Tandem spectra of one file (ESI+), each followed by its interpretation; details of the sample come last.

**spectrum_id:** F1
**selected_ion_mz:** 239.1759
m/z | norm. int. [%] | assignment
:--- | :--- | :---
96.0810 | 8 | C6H10N+
97.0770 | 5 | C5H9N2+
98.0958 | 9 | C6H12N+
101.0597 | 4 | 
105.0701 | 6 | C8H9+
107.0735 | 12 | C7H9N+•
108.0797 | 9 | 
109.0857 | 3 | 
110.0816 | 4 | 
111.0922 | 9 | C6H11N2+
122.0963 | 76 | C8H12N+
123.0917 | 100 | C7H11N2+
124.0978 | 9 | 
124.1121 | 9 | C8H14N+
125.1073 | 4 | C7H13N2+
137.1066 | 28 | C8H13N2+
138.1160 | 34 | 
139.1236 | 61 | C8H15N2+
140.1256 | 4 | 
151.1225 | 12 | C9H15N2+
163.1242 | 5 | 
165.1412 | 5 | 
180.1543 | 5 | 
193.1700 | 9 | C12H21N2+
195.1866 | 4 | 
208.1442 | 15 | 
211.1471 | 7 | 
239.1763 | 27 | C13H23N2O2+ precursor
ID: Likely formula C13H22N2O2 ([M+H]+, ion C13H23N2O2+). Class: Carboxylic acids and derivatives. Eluted at 233 s.

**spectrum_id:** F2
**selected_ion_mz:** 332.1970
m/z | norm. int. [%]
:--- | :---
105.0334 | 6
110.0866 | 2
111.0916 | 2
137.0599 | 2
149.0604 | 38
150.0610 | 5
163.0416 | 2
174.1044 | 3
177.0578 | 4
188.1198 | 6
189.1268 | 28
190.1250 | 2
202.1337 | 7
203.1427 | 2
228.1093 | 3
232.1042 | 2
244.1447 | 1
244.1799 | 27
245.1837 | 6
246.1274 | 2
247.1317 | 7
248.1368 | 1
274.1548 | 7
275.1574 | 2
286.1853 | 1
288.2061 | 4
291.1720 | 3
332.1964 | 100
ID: Neutral losses: CO2 to 288.2061. Small ions: 111.0916 C6H11N2+. Formula: undetermined. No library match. Eluted at 253 s.

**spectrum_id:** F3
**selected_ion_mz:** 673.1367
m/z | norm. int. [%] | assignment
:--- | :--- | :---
271.0594 | 89 | C15H11O5+
272.0625 | 20 | 
293.0422 | 100 | C15H10NaO5+
294.0473 | 18 | 
295.0495 | 4 | 
317.0840 | 9 | C11H18NaO9+
327.0229 | 4 | 
345.0275 | 10 | C7H14NaO14+
346.0332 | 5 | 
351.0604 | 3 | 
359.0958 | 16 | C13H20NaO10+
363.0416 | 11 | 
387.0378 | 5 | C9H16NaO15+
403.0885 | 9 | C16H19O12+
471.0583 | 3 | 
497.1039 | 5 | 
498.1038 | 3 | 
587.1347 | 26 | 
588.1374 | 8 | 
589.1495 | 3 | 
603.0965 | 5 | 
604.1110 | 4 | 
621.1102 | 3 | 
629.1458 | 17 | C28H30NaO15+
630.1500 | 6 | 
651.1548 | 7 | 
655.1287 | 3 | 
673.1394 | 69 | C29H30NaO17+ precursor
ID: Tentatively Malonylapiin, O=C(O)CC(=O)OCC1OC(Oc2cc(O)c3c(=O)cc(-c4ccc(O)cc4)oc3c2)C(OC2OCC(O)(CO)C2O)C(O)C1O or a related isomer (C29H30O17, [M+Na]+). Class: Flavonoids. Eluted at 257 s.
Chance of each structure for C29H30O17 [M+Na]+: Malonylapiin, O=C(O)CC(=O)OCC1OC(Oc2cc(O)c3c(=O)cc(-c4ccc(O)cc4)oc3c2)C(OC2OCC(O)(CO)C2O)C(O)C1O (11%) | other (89%)

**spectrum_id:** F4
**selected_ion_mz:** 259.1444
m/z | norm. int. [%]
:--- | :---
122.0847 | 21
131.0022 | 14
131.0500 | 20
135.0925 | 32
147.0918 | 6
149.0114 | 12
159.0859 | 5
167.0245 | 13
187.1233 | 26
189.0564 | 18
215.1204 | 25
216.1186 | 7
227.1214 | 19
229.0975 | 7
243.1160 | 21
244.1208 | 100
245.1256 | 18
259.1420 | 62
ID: Small ions: 147.0918 C9H11N2+, 135.0925 C8H11N2+. Formula candidates: C15H19N2O2+, score 0.25. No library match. Eluted at 262 s.

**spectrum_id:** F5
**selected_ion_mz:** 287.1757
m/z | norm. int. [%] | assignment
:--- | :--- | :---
91.0561 | 4 | 
103.0533 | 7 | 
105.0704 | 5 | C8H9+
107.0497 | 7 | C7H7O+
107.0742 | 5 | 
117.0678 | 4 | 
120.0818 | 6 | C8H10N+
122.0967 | 58 | C8H12N+
123.0919 | 100 | C7H11N2+
124.1006 | 7 | 
131.0492 | 7 | C9H7O+
135.0931 | 3 | 
137.1073 | 26 | C8H13N2+
138.1154 | 36 | 
139.1223 | 27 | C8H15N2+
146.0971 | 6 | C10H12N+
151.1214 | 10 | 
153.0192 | 10 | 
163.0376 | 4 | 
168.0894 | 10 | 
172.1122 | 5 | C12H14N+
187.1241 | 4 | 
196.1226 | 5 | 
201.0533 | 6 | 
241.1699 | 6 | C16H21N2+
259.1448 | 7 | C15H19N2O2+
272.1491 | 3 | 
287.1752 | 34 | C17H23N2O2+ precursor
ID: Likely formula C17H22N2O2 ([M+H]+, ion C17H23N2O2+). Eluted at 266 s.

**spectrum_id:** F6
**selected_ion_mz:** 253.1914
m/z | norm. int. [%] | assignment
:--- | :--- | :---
98.0970 | 4 | 
105.0683 | 3 | 
107.0727 | 10 | C7H9N+•
110.0840 | 8 | 
111.0908 | 6 | 
114.0649 | 6 | 
122.0962 | 44 | C8H12N+
123.0912 | 100 | C7H11N2+
124.0928 | 7 | 
124.1116 | 5 | C8H14N+
136.1103 | 4 | 
137.1073 | 27 | C8H13N2+
138.1151 | 34 | 
139.1212 | 29 | 
140.1260 | 4 | 
149.1100 | 4 | 
151.1239 | 16 | C9H15N2+
152.1260 | 4 | 
152.1418 | 4 | 
153.1400 | 7 | 
165.1391 | 6 | C10H17N2+
179.1550 | 3 | 
197.1269 | 4 | 
207.1851 | 6 | C13H23N2+
222.1614 | 12 | 
225.1601 | 8 | C12H21N2O2+
238.1659 | 5 | 
253.1929 | 40 | C14H25N2O2+ precursor
ID: Likely formula C14H24N2O2 ([M+H]+, ion C14H25N2O2+). Class: Carboxylic acids and derivatives. Eluted at 266 s.

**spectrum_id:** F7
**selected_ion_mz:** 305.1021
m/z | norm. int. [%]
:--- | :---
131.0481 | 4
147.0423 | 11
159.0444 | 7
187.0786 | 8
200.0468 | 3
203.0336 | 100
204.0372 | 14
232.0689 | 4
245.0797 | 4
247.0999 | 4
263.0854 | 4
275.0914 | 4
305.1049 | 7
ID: Formula: undetermined. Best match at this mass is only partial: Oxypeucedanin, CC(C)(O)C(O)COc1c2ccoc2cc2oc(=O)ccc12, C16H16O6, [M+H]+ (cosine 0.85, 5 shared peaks). Eluted at 273 s.

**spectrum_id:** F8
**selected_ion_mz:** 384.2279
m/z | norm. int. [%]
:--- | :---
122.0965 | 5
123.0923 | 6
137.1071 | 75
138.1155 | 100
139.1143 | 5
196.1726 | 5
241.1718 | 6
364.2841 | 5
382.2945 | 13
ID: Small ions: 137.1071 C8H13N2+, 123.0923 C7H11N2+, 122.0965 C8H12N+. Formula candidates: C22H30N3O3+, score 0.13. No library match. Eluted at 273 s.

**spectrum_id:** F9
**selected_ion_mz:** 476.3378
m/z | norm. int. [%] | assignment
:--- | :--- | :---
93.0706 | 10 | C7H9+
96.0822 | 4 | 
124.1129 | 100 | C8H14N+
125.1147 | 6 | 
130.0857 | 4 | 
142.1219 | 33 | C8H16NO+
143.1237 | 6 | 
238.1451 | 7 | 
239.1526 | 8 | 
458.3297 | 7 | 
476.3364 | 45 | C28H46NO5+ precursor
ID: Likely formula C28H45NO5 ([M+H]+, ion C28H46NO5+). Eluted at 279 s.

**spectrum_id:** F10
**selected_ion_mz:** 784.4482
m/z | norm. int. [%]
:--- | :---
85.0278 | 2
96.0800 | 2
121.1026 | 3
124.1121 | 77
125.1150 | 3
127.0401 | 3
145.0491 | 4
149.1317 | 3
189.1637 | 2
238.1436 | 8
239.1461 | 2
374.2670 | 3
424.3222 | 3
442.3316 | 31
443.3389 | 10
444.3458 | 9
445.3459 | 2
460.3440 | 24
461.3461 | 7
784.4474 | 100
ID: Neutral losses: C12H20O10 to 460.3440. Small ions: 124.1121 C8H14N+. Formula: undetermined. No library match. Eluted at 279 s.

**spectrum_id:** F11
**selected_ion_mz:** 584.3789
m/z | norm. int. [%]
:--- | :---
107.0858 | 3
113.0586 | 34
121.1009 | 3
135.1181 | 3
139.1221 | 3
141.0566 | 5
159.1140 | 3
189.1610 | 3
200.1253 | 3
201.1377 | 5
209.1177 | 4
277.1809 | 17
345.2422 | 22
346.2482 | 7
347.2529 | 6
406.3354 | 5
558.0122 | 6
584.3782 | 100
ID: Small ions: 121.1009 C9H13+, 107.0858 C8H11+. Formula: undetermined. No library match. Eluted at 284 s.

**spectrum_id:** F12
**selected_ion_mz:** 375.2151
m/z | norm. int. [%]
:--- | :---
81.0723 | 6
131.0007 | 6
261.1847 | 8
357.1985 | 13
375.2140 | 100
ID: Likely formula C20H32O5 ([M+Na]+, ion C20H32NaO5+). Eluted at 295 s.

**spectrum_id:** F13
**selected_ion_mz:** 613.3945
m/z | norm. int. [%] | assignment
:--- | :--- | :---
127.0376 | 6 | 
161.1332 | 6 | C12H17+
213.1650 | 6 | C16H21+
253.1978 | 6 | 
271.2053 | 16 | C19H27O+
273.1867 | 10 | 
289.2159 | 100 | C19H29O2+
290.2175 | 20 | 
291.1949 | 16 | C18H27O3+
353.2235 | 5 | 
373.2755 | 13 | C24H37O3+
398.3214 | 5 | 
413.3011 | 5 | 
415.3246 | 20 | 
416.3276 | 6 | 
431.3156 | 33 | C27H43O4+
432.3246 | 21 | C27H44O4+•
433.3271 | 6 | 
449.3252 | 33 | C27H45O5+
450.3286 | 11 | 
ID: Ion formula probably C33H57O10+. Eluted at 306 s.

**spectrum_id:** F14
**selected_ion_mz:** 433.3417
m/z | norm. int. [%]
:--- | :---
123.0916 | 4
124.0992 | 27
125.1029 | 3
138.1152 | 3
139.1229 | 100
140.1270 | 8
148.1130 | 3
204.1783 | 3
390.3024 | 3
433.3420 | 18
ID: Small ions: 139.1229 C8H15N2+. Formula candidates: C26H45N2O3+, score 0.31. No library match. Eluted at 307 s.

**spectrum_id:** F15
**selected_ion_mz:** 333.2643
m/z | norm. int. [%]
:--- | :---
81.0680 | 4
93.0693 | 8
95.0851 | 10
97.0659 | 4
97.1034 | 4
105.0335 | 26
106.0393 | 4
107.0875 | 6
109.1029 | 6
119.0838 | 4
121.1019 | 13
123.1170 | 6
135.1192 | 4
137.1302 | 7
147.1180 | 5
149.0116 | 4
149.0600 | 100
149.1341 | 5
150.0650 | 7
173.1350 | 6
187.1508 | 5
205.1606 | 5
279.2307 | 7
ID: Formula candidates: C18H37O5+, score 0.62. The first would be C18H36O5 as [M+H]+. Under C18H37O5+: main product ions: 147.1180 C11H15+, 123.1170 C9H15+, 121.1019 C9H13+, 105.0335 C7H5O+, 95.0851 C7H11+, 93.0693 C7H9+. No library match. Eluted at 309 s.

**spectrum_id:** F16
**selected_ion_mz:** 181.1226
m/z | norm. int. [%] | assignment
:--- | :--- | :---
79.0548 | 16 | C6H7+
80.0589 | 8 | 
81.0711 | 11 | 
91.0537 | 28 | C7H7+
93.0702 | 59 | C7H9+
95.0498 | 17 | C6H7O+
95.0859 | 20 | C7H11+
105.0452 | 22 | 
105.0705 | 44 | C8H9+
107.0856 | 100 | C8H11+
111.0428 | 10 | 
119.0618 | 15 | 
119.0845 | 33 | 
120.0923 | 15 | 
121.0634 | 26 | 
121.1017 | 39 | C9H13+
123.0810 | 12 | C8H11O+
125.0600 | 10 | C7H9O2+
130.0778 | 9 | 
135.1170 | 99 | C10H15+
136.1202 | 17 | 
139.0756 | 32 | C8H11O2+
145.1020 | 39 | C11H13+
148.0873 | 12 | 
152.0604 | 13 | 
153.0696 | 11 | 
163.1128 | 52 | C11H15O+
181.1222 | 46 | C11H17O2+ precursor
ID: Likely Dihydroactinidiolide, CC1(C)CCCC2(C)OC(=O)C=C12 (C11H16O2, [M+H]+). Class: Benzofurans. Eluted at 310 s.
Chance of each structure for C11H16O2 [M+H]+: Dihydroactinidiolide, CC1(C)CCCC2(C)OC(=O)C=C12 (80%) | other (20%)

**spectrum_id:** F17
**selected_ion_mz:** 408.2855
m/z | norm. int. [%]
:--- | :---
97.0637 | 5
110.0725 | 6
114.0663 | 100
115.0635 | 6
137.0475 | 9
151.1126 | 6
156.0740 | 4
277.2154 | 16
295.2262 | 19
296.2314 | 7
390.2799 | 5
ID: Small ions: 114.0663 C4H8N3O+. Formula candidates: C22H38N3O4+, score 0.31. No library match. Eluted at 331 s.

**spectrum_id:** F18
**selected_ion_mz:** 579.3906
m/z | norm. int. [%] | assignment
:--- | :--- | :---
85.0286 | 3 | 
115.0765 | 5 | 
121.1013 | 4 | 
127.0390 | 3 | 
145.0493 | 4 | 
147.1181 | 8 | 
159.1172 | 3 | 
161.1333 | 16 | C12H17+
167.1070 | 5 | C10H15O2+
173.1343 | 2 | 
246.1522 | 4 | 
255.2116 | 26 | C19H27+
256.2122 | 5 | 
273.2220 | 100 | C19H29O+
274.2258 | 19 | 
285.2653 | 2 | 
337.1078 | 5 | 
417.3380 | 14 | C27H45O3+
418.3350 | 5 | 
579.3911 | 6 | C33H55O8+ precursor
ID: Likely Timosaponin a1, CC1CCC2(OC1)OC1CC3C4CCC5CC(OC6OC(CO)C(O)C(O)C6O)CCC5(C)C4CCC3(C)C1C2C or a close isomer (C33H54O8, [M+H]+). Eluted at 333 s.
Chance of each structure: Timosaponin a1, CC1CCC2(OC1)OC1CC3C4CCC5CC(OC6OC(CO)C(O)C(O)C6O)CCC5(C)C4CCC3(C)C1C2C as [M+H]+ (49%) | Asparagoside B, CC(CCC1(O)OC2CC3C4CCC5CC(O)CCC5(C)C4CCC3(C)C2C1C)COC1OC(CO)C(O)C(O)C1O as [M+H-H2O]+ (5%) | CC1CCC2(OC1)OC1CC3C4CCC5CC(OC(O)C(O)=C(O)C(O)CCO)CCC5(C)C4CCC3(C)C1C2C as [M+H]+ (3%) | other (43%)

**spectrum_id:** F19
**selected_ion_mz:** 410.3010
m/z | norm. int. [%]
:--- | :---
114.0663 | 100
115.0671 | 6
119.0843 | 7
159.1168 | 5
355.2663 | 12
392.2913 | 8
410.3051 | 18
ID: Small ions: 159.1168 C12H15+, 114.0663 C4H8N3O+. Formula candidates: C22H40N3O4+, score 0.38. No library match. Eluted at 337 s.

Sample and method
Source given for the study: food metagenome
Acquired on: maXis
Preparation in this study: Standard ethanol extraction of food; C18 reversed-phase UHPLC, Bruker maXis Impact, positive polarity LC-MS/MS.
Method: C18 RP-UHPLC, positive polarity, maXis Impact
Material: food
Extract: ethanol
Study: GFOP - Food - Plate9 complex
MassIVE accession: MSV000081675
